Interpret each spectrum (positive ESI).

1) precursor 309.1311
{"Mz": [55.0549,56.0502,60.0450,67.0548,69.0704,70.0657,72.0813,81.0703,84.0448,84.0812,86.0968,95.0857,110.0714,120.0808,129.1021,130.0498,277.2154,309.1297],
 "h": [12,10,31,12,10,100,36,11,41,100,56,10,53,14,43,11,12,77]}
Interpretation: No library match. No confident formula. Low-mass fragments fit 130.0498 C5H8NO3+, 120.0808 C8H10N+, 110.0714 C5H8N3+, 95.0857 C7H11+, 86.0968 C5H12N+, 84.0812 C5H10N+, 84.0448 C4H6NO+, 81.0703 C6H9+, 72.0813 C4H10N+, 70.0657 C4H8N+, 69.0704 C5H9+, 67.0548 C5H7+, 60.0450 C2H6NO+, 56.0502 C3H6N+, 55.0549 C4H7+. Often a marker: 110.0714 (histidine immonium), 86.0968 (leucine or isoleucine immonium), 84.0812 (lysine or pipecolate immonium); isomers are possible. RT 2.0 min.

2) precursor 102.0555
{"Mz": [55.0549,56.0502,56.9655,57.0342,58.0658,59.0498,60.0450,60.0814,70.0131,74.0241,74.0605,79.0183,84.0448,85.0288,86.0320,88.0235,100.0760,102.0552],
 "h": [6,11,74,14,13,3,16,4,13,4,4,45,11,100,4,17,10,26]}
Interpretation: Tentative composition C4H8NO2+. RT 2.0 min.
Assigned peaks: 56.0502 = C3H6N+; 57.0342 = C3H5O+; 58.0658 = C3H8N+; 60.0450 = C2H6NO+; 74.0605 = C3H8NO+; 84.0448 = C4H6NO+; 85.0288 = C4H5O2+; 102.0552 = C4H8NO2+ (precursor)

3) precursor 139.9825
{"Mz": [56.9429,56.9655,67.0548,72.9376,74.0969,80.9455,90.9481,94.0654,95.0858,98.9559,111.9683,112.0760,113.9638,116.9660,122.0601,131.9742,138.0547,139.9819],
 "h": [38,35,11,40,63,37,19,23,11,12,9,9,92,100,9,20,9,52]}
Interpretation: Reads as inorganic or metal-containing ion. RT 2.0 min.

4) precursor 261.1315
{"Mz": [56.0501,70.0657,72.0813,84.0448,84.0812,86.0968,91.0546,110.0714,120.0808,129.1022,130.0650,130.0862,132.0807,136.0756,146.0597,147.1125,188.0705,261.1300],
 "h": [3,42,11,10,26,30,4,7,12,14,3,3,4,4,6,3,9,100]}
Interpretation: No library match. No confident formula. Low-mass fragments fit 132.0807 C9H10N+, 120.0808 C8H10N+, 110.0714 C5H8N3+, 91.0546 C7H7+, 86.0968 C5H12N+, 84.0812 C5H10N+, 84.0448 C4H6NO+, 72.0813 C4H10N+, 70.0657 C4H8N+, 56.0501 C3H6N+. Often a marker: 120.0808 (phenylalanine immonium), 110.0714 (histidine immonium), 86.0968 (leucine or isoleucine immonium); isomers are possible. RT 2.1 min.

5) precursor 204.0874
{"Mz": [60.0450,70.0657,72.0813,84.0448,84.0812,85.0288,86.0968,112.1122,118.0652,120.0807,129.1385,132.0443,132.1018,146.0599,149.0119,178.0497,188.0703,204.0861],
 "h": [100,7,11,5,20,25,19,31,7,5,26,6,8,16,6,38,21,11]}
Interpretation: Tentative composition C8H14NO5+. A better scan would help confirm this. RT 2.1 min.
Assigned peaks: 60.0450 = C2H6NO+; 70.0657 = C4H8N+; 72.0813 = C4H10N+; 84.0448 = C4H6NO+; 84.0812 = C5H10N+; 85.0288 = C4H5O2+; 86.0968 = C5H12N+; 132.0443 = C8H6NO+; 132.1018 = C6H14NO2+; 204.0861 = C8H14NO5+ (precursor)

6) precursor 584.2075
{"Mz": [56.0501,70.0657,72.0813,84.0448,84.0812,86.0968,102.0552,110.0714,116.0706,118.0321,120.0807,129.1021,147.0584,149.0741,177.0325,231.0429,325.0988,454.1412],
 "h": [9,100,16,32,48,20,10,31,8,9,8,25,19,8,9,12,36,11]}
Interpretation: Tentative composition C21H38N5O10S2+. RT 2.1 min.
Assigned peaks: 56.0501 = C3H6N+; 70.0657 = C4H8N+; 72.0813 = C4H10N+; 84.0448 = C4H6NO+; 84.0812 = C5H10N+; 86.0968 = C5H12N+; 102.0552 = C4H8NO2+; 110.0714 = C5H8N3+; 116.0706 = C5H10NO2+; 118.0321 = C4H8NOS+; 120.0807 = C8H10N+; 129.1021 = C6H13N2O+; 147.0584 = C5H11N2OS+; 149.0741 = C5H13N2OS+
Candidates for C21H37N5O10S2 [M+H]+, with the chance of each: CC(C)(CO)C(O)C(=O)NCCC(=O)NCCSSCC(NC(=O)CCC(N)C(=O)O)C(=O)NCC(=O)O (in silico), p=0.16; none of these, p=0.84

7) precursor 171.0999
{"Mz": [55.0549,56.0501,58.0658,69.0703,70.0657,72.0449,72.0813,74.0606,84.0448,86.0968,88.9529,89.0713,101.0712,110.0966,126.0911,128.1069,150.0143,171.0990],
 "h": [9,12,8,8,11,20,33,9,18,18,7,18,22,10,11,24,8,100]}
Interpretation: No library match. No confident formula. Low-mass fragments fit 101.0712 C4H9N2O+. RT 2.2 min.

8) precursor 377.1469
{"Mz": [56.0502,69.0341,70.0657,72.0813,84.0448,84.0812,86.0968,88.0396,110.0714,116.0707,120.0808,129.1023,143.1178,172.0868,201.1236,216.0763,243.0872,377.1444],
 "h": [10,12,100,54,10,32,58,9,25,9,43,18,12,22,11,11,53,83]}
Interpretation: [M+H]+ of C17H20N4O6, probably Riboflavin, Cc1cc2nc3c(=O)[nH]c(=O)nc-3n(CC(O)C(O)C(O)CO)c2cc1C. RT 2.2 min.
Assigned peaks: 56.0502 = C3H6N+; 69.0341 = C4H5O+; 70.0657 = C4H8N+; 72.0813 = C4H10N+; 84.0448 = C4H6NO+; 84.0812 = C5H10N+; 86.0968 = C5H12N+; 88.0396 = C3H6NO2+; 110.0714 = C5H8N3+; 116.0707 = C5H10NO2+; 120.0808 = C8H10N+; 129.1023 = C6H13N2O+; 143.1178 = C7H15N2O+; 172.0868 = C10H10N3+; 201.1236 = C9H17N2O3+; 216.0763 = C11H10N3O2+; 377.1444 = C17H21N4O6+ (precursor)
Candidates for C17H20N4O6 [M+H]+, with the chance of each: Riboflavin, Cc1cc2nc3c(=O)[nH]c(=O)nc-3n(CC(O)C(O)C(O)CO)c2cc1C, p=0.85; none of these, p=0.15

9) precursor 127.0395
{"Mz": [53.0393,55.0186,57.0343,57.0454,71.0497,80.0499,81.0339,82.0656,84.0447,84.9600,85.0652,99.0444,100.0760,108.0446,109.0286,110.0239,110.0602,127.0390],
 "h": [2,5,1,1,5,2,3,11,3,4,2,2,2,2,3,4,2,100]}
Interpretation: Tentative composition C6H7O3+. RT 2.2 min.

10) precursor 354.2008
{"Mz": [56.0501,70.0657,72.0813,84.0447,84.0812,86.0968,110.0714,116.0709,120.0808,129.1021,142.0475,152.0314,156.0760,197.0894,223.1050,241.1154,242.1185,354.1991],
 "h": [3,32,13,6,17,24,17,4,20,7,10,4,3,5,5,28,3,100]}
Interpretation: C15H29N3NaO5+; most likely C15H29N3O5 as [M+Na]+. No structure assigned. RT 2.2 min.
Assigned peaks: 56.0501 = C3H6N+; 70.0657 = C4H8N+; 72.0813 = C4H10N+; 84.0447 = C4H6NO+; 84.0812 = C5H10N+; 86.0968 = C5H12N+; 110.0714 = C5H8N3+; 116.0709 = C5H10NO2+; 120.0808 = C8H10N+; 129.1021 = C6H13N2O+; 142.0475 = C4H9NNaO3+; 197.0894 = C7H14N2NaO3+; 223.1050 = C9H16N2NaO3+; 241.1154 = C9H18N2NaO4+; 354.1991 = C15H29N3NaO5+ (precursor)
Candidates for C15H29N3O5 [M+Na]+, with the chance of each: Val-Thr-Ile, CCC(C)C(NC(=O)C(NC(=O)C(N)C(C)C)C(C)O)C(=O)O, p=0.11; Val-Thr-Leu, CC(C)CC(NC(=O)C(NC(=O)C(N)C(C)C)C(C)O)C(=O)O, p=0.03; none of these, p=0.86

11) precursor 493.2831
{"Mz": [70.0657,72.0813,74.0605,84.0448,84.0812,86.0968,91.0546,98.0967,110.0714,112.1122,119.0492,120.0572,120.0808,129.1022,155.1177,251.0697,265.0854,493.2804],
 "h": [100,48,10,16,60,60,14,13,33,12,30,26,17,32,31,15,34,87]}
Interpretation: Tentative composition C28H37N4O4+. RT 2.3 min.
Assigned peaks: 70.0657 = C4H8N+; 72.0813 = C4H10N+; 74.0605 = C3H8NO+; 84.0448 = C4H6NO+; 84.0812 = C5H10N+; 86.0968 = C5H12N+; 91.0546 = C7H7+; 98.0967 = C6H12N+; 110.0714 = C5H8N3+; 112.1122 = C7H14N+; 119.0492 = C8H7O+; 120.0572 = C8H8O+•; 120.0808 = C8H10N+; 129.1022 = C6H13N2O+; 155.1177 = C8H15N2O+; 265.0854 = C17H13O3+; 493.2804 = C28H37N4O4+ (precursor)
Candidates for C28H36N4O4 [M+H]+, with the chance of each: O=C1C2c3cc(ccc3OC2c2ccc(O)cc2)C2CC(O)=NCCCN1CCCCNCCCN2, p=0.21; none of these, p=0.79

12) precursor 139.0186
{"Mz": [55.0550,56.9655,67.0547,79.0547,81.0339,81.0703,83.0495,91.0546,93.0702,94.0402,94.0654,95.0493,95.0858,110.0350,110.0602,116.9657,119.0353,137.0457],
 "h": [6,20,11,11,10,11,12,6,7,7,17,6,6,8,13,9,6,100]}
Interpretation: Reads as inorganic or metal-containing ion. A better scan would help confirm this. RT 2.3 min.

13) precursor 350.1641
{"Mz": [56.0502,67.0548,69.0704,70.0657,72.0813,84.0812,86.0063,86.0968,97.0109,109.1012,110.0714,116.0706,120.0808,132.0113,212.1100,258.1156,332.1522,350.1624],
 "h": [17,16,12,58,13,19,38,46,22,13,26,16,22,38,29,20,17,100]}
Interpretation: C15H28NO6S+; most likely C15H27NO6S as [M+H]+. No structure assigned. RT 2.3 min.
Assigned peaks: 56.0502 = C3H6N+; 67.0548 = C5H7+; 69.0704 = C5H9+; 70.0657 = C4H8N+; 72.0813 = C4H10N+; 84.0812 = C5H10N+; 86.0063 = C3H4NS+; 86.0968 = C5H12N+; 97.0109 = C5H5S+; 109.1012 = C8H13+; 116.0706 = C5H10NO2+; 120.0808 = C8H10N+; 132.0113 = C4H6NO2S+; 212.1100 = C11H18NOS+; 258.1156 = C12H20NO3S+; 332.1522 = C15H26NO5S+; 350.1624 = C15H28NO6S+ (precursor)
Candidates for C15H27NO6S [M+H]+, with the chance of each: O=C(CCCCCCCC1NC(C(=O)O)CS1)OCC(O)CO (in silico), p=0.21; none of these, p=0.79

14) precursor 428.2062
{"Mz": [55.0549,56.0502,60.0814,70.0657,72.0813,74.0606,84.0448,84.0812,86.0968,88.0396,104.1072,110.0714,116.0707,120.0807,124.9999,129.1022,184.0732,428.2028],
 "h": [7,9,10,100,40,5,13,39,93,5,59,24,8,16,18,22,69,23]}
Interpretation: C17H35NO9P+; most likely C17H34NO9P as [M+H]+. No structure assigned. A better scan would help confirm this. RT 2.3 min.
Assigned peaks: 55.0549 = C4H7+; 56.0502 = C3H6N+; 60.0814 = C3H10N+; 70.0657 = C4H8N+; 72.0813 = C4H10N+; 74.0606 = C3H8NO+; 84.0448 = C4H6NO+; 84.0812 = C5H10N+; 86.0968 = C5H12N+; 88.0396 = C3H6NO2+; 104.1072 = C5H14NO+; 116.0707 = C5H10NO2+; 120.0807 = C8H10N+; 124.9999 = C2H6O4P+; 184.0732 = C5H15NO4P+; 428.2028 = C17H35NO9P+ (precursor)

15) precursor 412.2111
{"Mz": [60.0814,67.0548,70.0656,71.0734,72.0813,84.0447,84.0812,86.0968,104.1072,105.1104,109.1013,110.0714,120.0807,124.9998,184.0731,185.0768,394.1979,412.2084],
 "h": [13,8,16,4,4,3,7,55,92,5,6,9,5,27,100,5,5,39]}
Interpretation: Tentatively the lipid LPC 9:1;O (C17H34NO8P, [M+H]+). RT 2.3 min.
Assigned peaks: 60.0814 = C3H10N+; 67.0548 = C5H7+; 70.0656 = C4H8N+; 72.0813 = C4H10N+; 84.0812 = C5H10N+; 86.0968 = C5H12N+; 104.1072 = C5H14NO+; 109.1013 = C8H13+; 120.0807 = C8H10N+; 124.9998 = C2H6O4P+; 184.0731 = C5H15NO4P+; 394.1979 = C17H33NO7P+; 412.2084 = C17H35NO8P+ (precursor)

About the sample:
Species: Mus musculus
Mass spectrometer: Q Exactive Plus
Sample metadata: method: C8 column, positive mode, Q Exactive Plus; material: oesophagus; treatment: infected, vehicle (water); health: acute Chagas disease; strain: C3H/HeJ; time: 17 days after infection
Data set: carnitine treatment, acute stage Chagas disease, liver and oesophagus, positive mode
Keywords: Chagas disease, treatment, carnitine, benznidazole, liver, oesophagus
